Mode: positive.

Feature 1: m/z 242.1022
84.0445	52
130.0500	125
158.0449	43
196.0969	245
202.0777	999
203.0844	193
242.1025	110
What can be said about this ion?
Precursor loses CH2O2 to 196.0969. Ion formula probably C11H16NO5+. May be an in-source fragment. Much of the strong signal is not assigned to this ion. RT = 163 s

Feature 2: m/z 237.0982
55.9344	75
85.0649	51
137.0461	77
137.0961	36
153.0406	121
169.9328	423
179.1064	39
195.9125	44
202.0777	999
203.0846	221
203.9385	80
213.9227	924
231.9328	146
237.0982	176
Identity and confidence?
By mass alone: 137.0461 C5H5N4O+, 85.0649 C5H9O+. No formula scored well. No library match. RT = 164 s

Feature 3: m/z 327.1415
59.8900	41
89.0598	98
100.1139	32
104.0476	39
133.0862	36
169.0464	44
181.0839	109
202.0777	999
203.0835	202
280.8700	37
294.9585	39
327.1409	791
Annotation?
Precursor loses C6H10O4 to 181.0839. By mass alone: 89.0598 C4H9O2+. No formula scored well. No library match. RT = 166 s

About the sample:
Listed for the study as a whole: Synechococcus, environmental samples
Acquired on: Orbitrap Exploris 480
Preparation in this study: Seawater DOM extracted by PPL SPE, mixed with Synechococcus methanol extract, redissolved in 50% methanol. Hypersil Gold C18 column, water/acetonitrile with 0.1% formic acid gradient, Orbitrap Exploris 480, HESI positive mode, MS2 DDA.
Material: algal extract only
Method: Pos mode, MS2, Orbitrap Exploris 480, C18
Project: DOM Interlab Ring Trial LCMS - Lab 26
